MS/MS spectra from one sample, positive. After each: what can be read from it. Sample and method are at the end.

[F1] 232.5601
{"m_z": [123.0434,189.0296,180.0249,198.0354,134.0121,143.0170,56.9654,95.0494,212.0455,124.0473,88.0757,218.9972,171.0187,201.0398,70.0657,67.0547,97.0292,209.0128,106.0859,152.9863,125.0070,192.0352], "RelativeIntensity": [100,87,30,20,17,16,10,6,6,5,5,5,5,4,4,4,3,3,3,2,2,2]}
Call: No confident match or formula.

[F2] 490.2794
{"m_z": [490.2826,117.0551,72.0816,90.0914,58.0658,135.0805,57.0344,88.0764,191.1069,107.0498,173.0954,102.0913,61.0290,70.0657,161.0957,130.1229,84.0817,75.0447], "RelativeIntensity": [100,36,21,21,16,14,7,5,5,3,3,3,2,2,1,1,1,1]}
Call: By mass alone: 135.0805 C9H11O+, 117.0551 C5H9O3+, 107.0498 C7H7O+, 102.0913 C5H12NO+, 90.0914 C4H12NO+, 88.0764 C4H10NO+, 58.0658 C3H8N+.

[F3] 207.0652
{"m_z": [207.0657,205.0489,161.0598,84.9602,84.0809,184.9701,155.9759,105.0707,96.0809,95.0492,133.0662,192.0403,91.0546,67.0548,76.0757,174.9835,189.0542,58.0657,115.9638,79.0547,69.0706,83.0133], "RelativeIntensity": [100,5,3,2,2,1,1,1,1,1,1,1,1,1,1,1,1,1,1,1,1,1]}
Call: Neutral losses: H2O to 189.0542, CH2O2 to 161.0598, C2H2O3 to 133.0662. By mass alone: 105.0707 C8H9+, 95.0492 C6H7O+, 91.0546 C7H7+, 83.0133 C4H3O2+, 79.0547 C6H7+, 76.0757 C3H10NO+, 69.0706 C5H9+, 67.0548 C5H7+, 58.0657 C3H8N+. Possible markers: 91.0546 (benzyl or tropylium).

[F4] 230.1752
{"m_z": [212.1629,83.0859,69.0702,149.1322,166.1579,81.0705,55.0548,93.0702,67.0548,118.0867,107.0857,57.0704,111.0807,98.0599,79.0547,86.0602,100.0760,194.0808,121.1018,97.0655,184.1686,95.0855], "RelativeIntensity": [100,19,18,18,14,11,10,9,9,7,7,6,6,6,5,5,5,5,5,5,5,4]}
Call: The ion is C12H24NO3+.

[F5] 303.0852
{"m_z": [123.0435,193.0488,181.0489,285.0756,303.0828,95.0495,67.0548,137.0602], "RelativeIntensity": [100,39,12,5,4,4,2,2], "ion": ["C7H7O2+","C10H9O4+","C9H9O4+","C16H13O5+ (H2O lost)","","","",""]}
Call: C16H15O6+; most likely C16H14O6 as [M+H]+. No structure assigned. Estimated probability 0.88.

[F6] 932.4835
{"m_z": [85.0284,427.2881,145.0497,75.0449,127.0383,97.0283,163.0591,83.0492,69.0343,111.0440,573.3389,409.2731,73.0289,129.0541,325.1124,273.0954,109.0287,71.0499,81.0338,99.0443,147.0652,391.2643], "RelativeIntensity": [100,56,48,42,27,25,21,19,17,16,15,15,11,10,9,9,9,8,7,7,7,6], "ion": ["C4H5O2+","C30H37NO+•","C6H9O4+","C3H7O2+","C6H7O3+","C5H5O2+","","C5H7O+","C4H5O+","C6H7O2+","","C27H37O3+","C3H5O2+","C6H9O3+","C12H21O10+","","C6H5O2+","C4H7O+","C5H5O+","C5H7O2+","C6H11O4+","C27H35O2+"]}
Call: Best ion formula, uncertain: C45H74NO19+. Estimated probability 0.78.

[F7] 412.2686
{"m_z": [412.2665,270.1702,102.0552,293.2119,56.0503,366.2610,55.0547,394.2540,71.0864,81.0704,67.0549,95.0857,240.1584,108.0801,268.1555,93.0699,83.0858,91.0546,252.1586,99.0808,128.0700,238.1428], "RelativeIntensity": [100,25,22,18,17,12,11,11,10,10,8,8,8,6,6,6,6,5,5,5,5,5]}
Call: Formula candidates: C22H38NO6+ 0.76. Top candidate: [M+H]+ of C22H37NO6. Under C22H38NO6+: assigned ions: 293.2119 C18H29O3+, 270.1702 C14H24NO4+, 268.1555 C14H22NO4+, 252.1586 C14H22NO3+, 128.0700 C6H10NO2+, 108.0801 C7H10N+, 102.0552 C4H8NO2+, 99.0808 C6H11O+, 95.0857 C7H11+, 93.0699 C7H9+, 91.0546 C7H7+, 83.0858 C6H11+, 81.0704 C6H9+, 71.0864 C5H11+, 67.0549 C5H7+, 56.0503 C3H6N+, 55.0547 C4H7+.

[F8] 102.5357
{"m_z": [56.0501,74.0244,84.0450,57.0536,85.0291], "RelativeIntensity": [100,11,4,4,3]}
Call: Not annotated.

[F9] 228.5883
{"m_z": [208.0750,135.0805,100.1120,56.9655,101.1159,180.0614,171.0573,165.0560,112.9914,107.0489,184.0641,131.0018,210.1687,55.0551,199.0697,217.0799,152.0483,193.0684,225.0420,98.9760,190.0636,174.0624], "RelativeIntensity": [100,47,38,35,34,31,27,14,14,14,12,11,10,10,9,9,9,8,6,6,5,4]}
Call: No annotation.

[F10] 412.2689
{"m_z": [256.1548,184.1330,128.0700,211.1322,293.2115,56.0502,84.0451,139.1116,173.1172,55.0551,67.0548,102.0552,226.1447,412.2652,112.1117,109.1012,193.1225,81.0337,83.0859,238.1431,298.1642,71.0863], "RelativeIntensity": [100,70,58,47,32,24,22,22,21,20,19,17,15,14,14,12,12,12,12,12,12,11], "ion": ["C13H22NO4+","C10H18NO2+","C6H10NO2+","C12H19O3+","C18H29O3+","C3H6N+","C4H6NO+","C9H15O+","C9H17O3+","C4H7+","C5H7+","C4H8NO2+","C12H20NO3+","C22H38NO6+ (precursor)","C7H14N+","C8H13+","C12H17O2+","C5H5O+","C6H11+","C13H20NO3+","C15H24NO5+","C5H11+"]}
Call: Best ion formula, uncertain: C22H38NO6+. Estimated probability 0.59.

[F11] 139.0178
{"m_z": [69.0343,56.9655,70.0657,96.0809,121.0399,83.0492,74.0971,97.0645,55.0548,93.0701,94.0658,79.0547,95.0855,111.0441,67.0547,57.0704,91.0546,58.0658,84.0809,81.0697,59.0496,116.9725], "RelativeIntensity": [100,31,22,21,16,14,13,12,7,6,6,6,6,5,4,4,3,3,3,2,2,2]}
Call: By mass alone: 55.0548 C4H7+.

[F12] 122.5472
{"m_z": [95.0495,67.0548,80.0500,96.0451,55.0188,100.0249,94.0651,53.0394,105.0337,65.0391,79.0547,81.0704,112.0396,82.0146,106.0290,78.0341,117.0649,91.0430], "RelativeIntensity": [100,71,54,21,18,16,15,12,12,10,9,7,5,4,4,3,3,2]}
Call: No confident match or formula.

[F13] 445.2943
{"m_z": [427.2814,357.2426,297.2194,89.0601,409.2745,67.0549,71.0494,145.1013,113.0600,55.0185,279.2106,161.1317,95.0497,119.0860,159.1159,85.0650,157.1003,137.0956,105.0706,315.2314,133.1018,143.0853], "RelativeIntensity": [100,53,38,27,25,23,21,21,20,18,17,17,16,16,15,14,13,12,12,12,11,10], "ion": ["","C23H33O3+ (C4H8O2 lost)","","","C27H37O3+ (2 H2O lost)","C5H7+","C4H7O+","C11H13+","C6H9O2+","C3H3O+","C21H27+","","C6H7O+","C9H11+","","C5H9O+","","C9H13O+","C8H9+","C21H31O2+","C10H13+","C11H11+"]}
Call: C27H41O5+; most likely C27H40O5 as [M+H]+. No structure assigned. Class: Steroids and steroid derivatives. Estimated probability 0.91.

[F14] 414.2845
{"m_z": [270.1703,252.1586,414.2823,56.0504,180.1374,224.1647,198.1490,70.0655,84.0448,81.0702,102.0551,152.1426,67.0551,96.0813,114.0550,93.0697,95.0862], "RelativeIntensity": [100,25,17,10,9,9,9,6,6,5,5,4,3,3,3,3,2], "ion": ["C14H24NO4+","C14H22NO3+","C22H40NO6+ (precursor)","C3H6N+","","C13H22NO2+","C11H20NO2+","C4H8N+","C4H6NO+","C6H9+","C4H8NO2+","","","","","",""]}
Call: Best ion formula, uncertain: C22H40NO6+. Estimated probability 0.59.

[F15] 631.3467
{"m_z": [129.0543,613.3376,171.0639,111.0441,85.0285,83.0493,595.3185,189.0763,67.0548,145.1011,55.0548,57.0705,407.2553,105.0705,115.0759,89.0600,91.0546,157.1016,127.0384,87.0448,517.2845,143.0853], "RelativeIntensity": [100,93,67,66,39,37,23,16,15,14,13,8,8,7,6,6,6,5,5,5,5,5], "ion": ["C6H9O3+","C35H49O9+ (H2O lost)","","C6H7O2+","C4H5O2+","C5H7O+","","C8H13O5+","C5H7+","C11H13+","C4H7+","C4H9+","","C8H9+","C6H11O2+","","C7H7+","C12H13+","C6H7O3+","C4H7O2+","","C11H11+"]}
Call: C35H51O10+; most likely C35H50O10 as [M+H]+. No structure assigned. Estimated probability 0.76.
Chance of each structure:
  CC1OC(OC2C(C)OC(OC3CCC4(C)C(CCC5C4CCC4(C)C(C6=CC(=O)OC6)CCC54O)C3)C(O)C2O)C(O)C(O)C1O as [M+H-2H2O]+ 19%
  CC1OC(OC2C(O)C(C)OC(OC3CCC4(C)C(CCC5C4CCC4(C)C(C6=CC(=O)OC6)CCC54O)C3)C2O)C=CC1=O as [M+H]+ 12%
  not listed 69%
